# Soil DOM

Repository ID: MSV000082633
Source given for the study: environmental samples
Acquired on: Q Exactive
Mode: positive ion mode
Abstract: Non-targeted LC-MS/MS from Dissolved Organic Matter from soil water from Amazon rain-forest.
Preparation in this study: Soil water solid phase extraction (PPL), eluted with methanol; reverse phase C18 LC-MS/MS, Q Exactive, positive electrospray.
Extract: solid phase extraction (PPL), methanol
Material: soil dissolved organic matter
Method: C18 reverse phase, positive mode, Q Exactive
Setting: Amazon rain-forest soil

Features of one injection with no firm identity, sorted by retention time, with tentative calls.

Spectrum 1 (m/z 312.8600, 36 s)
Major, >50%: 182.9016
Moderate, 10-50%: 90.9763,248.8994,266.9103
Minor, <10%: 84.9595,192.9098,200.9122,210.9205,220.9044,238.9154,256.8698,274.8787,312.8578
Reads as inorganic or metal-containing ion. Estimated probability 0.80.

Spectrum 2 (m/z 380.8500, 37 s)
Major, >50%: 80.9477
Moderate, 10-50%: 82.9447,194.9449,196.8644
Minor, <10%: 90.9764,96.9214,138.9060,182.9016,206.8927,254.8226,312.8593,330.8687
Reads as inorganic or metal-containing ion. Estimated probability 0.80.

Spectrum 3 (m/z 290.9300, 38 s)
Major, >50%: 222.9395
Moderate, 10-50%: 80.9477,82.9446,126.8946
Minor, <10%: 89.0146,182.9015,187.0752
Reads as inorganic or metal-containing ion. Estimated probability 0.80.

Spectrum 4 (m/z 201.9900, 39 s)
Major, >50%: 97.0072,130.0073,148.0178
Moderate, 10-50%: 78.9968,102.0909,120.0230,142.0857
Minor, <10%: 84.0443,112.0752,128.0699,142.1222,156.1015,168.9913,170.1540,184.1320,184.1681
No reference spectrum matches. Formula: undetermined.

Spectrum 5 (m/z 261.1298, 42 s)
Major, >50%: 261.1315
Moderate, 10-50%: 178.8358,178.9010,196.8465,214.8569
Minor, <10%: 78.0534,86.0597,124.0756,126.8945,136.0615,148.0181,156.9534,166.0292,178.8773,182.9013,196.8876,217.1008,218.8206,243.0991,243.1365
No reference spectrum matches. Formula: undetermined.

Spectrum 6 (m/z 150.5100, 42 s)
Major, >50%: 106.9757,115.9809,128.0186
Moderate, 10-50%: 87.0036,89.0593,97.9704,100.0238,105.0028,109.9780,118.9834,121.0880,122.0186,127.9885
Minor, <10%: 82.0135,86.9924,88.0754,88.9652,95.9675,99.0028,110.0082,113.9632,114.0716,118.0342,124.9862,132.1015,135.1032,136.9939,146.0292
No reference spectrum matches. Formula: undetermined.

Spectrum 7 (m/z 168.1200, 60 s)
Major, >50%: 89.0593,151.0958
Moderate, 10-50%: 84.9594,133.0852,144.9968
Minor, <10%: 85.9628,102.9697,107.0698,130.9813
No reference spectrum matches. Formula: undetermined.

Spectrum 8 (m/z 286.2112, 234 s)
Major, >50%: 86.0962 [C5H12N+],201.1224 [C9H17N2O3+]
Moderate, 10-50%: 100.1116 [C6H14N+],199.1068 [C9H15N2O3+],286.2110 [precursor]
Minor, <10%: 84.0805,102.0546 [C4H8NO2+],171.1126,173.1279 [C8H17N2O2+],255.1696 [C13H23N2O3+]
Likely formula C14H27N3O3 ([M+H]+, ion C14H28N3O3+). Estimated probability 0.73.

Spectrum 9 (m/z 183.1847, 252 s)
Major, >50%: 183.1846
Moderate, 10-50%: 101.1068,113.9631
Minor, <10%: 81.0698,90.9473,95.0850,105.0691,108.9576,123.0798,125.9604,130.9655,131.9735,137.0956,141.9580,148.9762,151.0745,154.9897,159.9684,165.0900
Best ion formula, uncertain: C11H23N2+. This spectrum alone may not be enough to confirm it.

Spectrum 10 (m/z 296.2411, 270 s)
Major, >50%: 117.0904 [C6H13O2+],251.1840 [C12H27O5+]
Moderate, 10-50%: 175.1321
Minor, <10%: 135.1011 [C6H15O3+]
Tentatively CCOCC(C)OCC(C)OCC(C)OCC(C)O (C14H30O5, [M+NH4]+). Estimated probability 0.62.
Candidates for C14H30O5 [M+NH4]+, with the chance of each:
CCOCC(C)OCC(C)OCC(C)OCC(C)O (0.62)
2-[2-[2-(2-ethoxypropoxy)propoxy]propoxy]propan-1-ol, CCOC(C)COC(C)COC(C)COC(C)CO (0.06)
none of these (0.32)

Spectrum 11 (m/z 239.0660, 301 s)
Major, >50%: 194.0082 [C9H8NS2+],239.0661 [precursor]
Moderate, 10-50%: 112.1117,157.1329
Minor, <10%: 100.1114,105.0695,133.1005 [C10H13+],179.0336,179.0693,207.0635,221.0790
Likely formula C11H14N2S2 ([M+H]+, ion C11H15N2S2+). A better scan would help confirm this. Estimated probability 0.74.

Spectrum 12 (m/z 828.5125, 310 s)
Major, >50%: 89.0593 [C4H9O2+],133.0853 [C6H13O3+]
Moderate, 10-50%: 87.0435 [C4H7O2+],177.1117 [C8H17O4+]
Minor, <10%: 131.0698
Tentatively OCCOCCOCCOCCOCCOCCOCCOCCOCCOCCOCCOCCOCCOCCOCCOCCOCCOCCO (C36H74O19, [M+NH4]+). Estimated probability 0.70.
Candidates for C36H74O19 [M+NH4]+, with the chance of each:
OCCOCCOCCOCCOCCOCCOCCOCCOCCOCCOCCOCCOCCOCCOCCOCCOCCOCCO (0.70)
none of these (0.30)

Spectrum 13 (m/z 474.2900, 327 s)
Major, >50%: 89.0594 [C4H9O2+],103.0385 [C4H7O3+],133.0853 [C6H13O3+]
Moderate, 10-50%: 80.0542,87.0438 [C4H7O2+],102.0670,177.1114 [C8H17O4+]
Minor, <10%: 103.0750 [C5H11O2+],124.0801,127.0383,131.0695 [C6H11O3+],147.0643 [C6H11O4+],155.0976,193.1940,197.8534,199.1244,221.1372 [C10H21O5+],331.1189,365.1522,411.1481
Likely formula C20H40O11 ([M+NH4]+, ion C20H44NO11+). Estimated probability 0.89.

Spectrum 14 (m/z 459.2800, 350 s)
Major, >50%: 117.0541 [C5H9O3+]
Moderate, 10-50%: 87.0437 [C4H7O2+],89.0594 [C4H9O2+],133.0853 [C6H13O3+]
Minor, <10%: 161.0802 [C7H13O4+],177.1116 [C8H17O4+]
Tentatively decaethylene glycol, OCCOCCOCCOCCOCCOCCOCCOCCOCCOCCO (C20H42O11, [M+H]+). Likely class: Organooxygen compounds. Estimated probability 0.64.
Candidates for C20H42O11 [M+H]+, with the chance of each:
decaethylene glycol, OCCOCCOCCOCCOCCOCCOCCOCCOCCOCCO (0.64)
none of these (0.36)

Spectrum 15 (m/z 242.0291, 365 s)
Major, >50%: 167.9929 [C7H6NS2+]
Moderate, 10-50%: 224.0188 [C10H10NOS2+],242.0292 [precursor]
Minor, <10%: 206.0084 [C10H8NS2+]
Tentatively 3-(1,3-benzothiazol-2-ylsulfanyl)propane-1,2-diol, OCC(O)CSc1nc2ccccc2s1 (C10H11NO2S2, [M+H]+). Estimated probability 0.69.
Candidates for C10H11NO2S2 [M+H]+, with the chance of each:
3-(1,3-benzothiazol-2-ylsulfanyl)propane-1,2-diol, OCC(O)CSc1nc2ccccc2s1 (0.69)
none of these (0.31)

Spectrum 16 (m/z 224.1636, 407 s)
Major, >50%: 81.0333 [C5H5O+],207.1371 [C13H19O2+]
Moderate, 10-50%: 91.0539 [C7H7+],95.0851 [C7H11+],105.0694 [C8H9+],113.9633,119.0849 [C9H11+],121.0642 [C8H9O+],131.9735,141.9581,159.9685,161.1319 [C12H17+],171.1158 [C13H15+],189.1267 [C13H17O+]
Minor, <10%: 79.0541 [C6H7+],81.0696 [C6H9+],90.9472,93.0695 [C7H9+],95.0488 [C6H7O+],107.0848 [C8H11+],121.1008 [C9H13+],129.0694 [C10H9+],133.1007 [C10H13+],143.0852 [C11H11+],145.1005 [C11H13+],147.1160 [C11H15+],179.1429 [C12H19O+],224.1637 [precursor]
Best ion formula, uncertain: C13H22NO2+. Estimated probability 0.77.

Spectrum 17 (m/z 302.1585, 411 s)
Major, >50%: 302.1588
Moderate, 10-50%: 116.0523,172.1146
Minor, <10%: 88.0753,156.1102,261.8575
Composition C14H24NO6+; not identified further. A better scan would help confirm this.

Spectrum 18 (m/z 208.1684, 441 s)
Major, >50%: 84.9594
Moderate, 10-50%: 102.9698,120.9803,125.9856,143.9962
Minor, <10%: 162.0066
Best ion formula, uncertain: C13H22NO+. This ion alone may not settle the call. Much of the strong signal is not assigned to this ion.

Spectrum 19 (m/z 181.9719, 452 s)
Major, >50%: 153.9773 [C6H4NS2+],181.9720 [precursor]
Minor, <10%: 78.0337,96.0439,110.0054 [C5H4NS+],122.0053 [C6H4NS+],134.0052
Likely formula C7H3NOS2 ([M+H]+, ion C7H4NOS2+). Estimated probability 0.78.
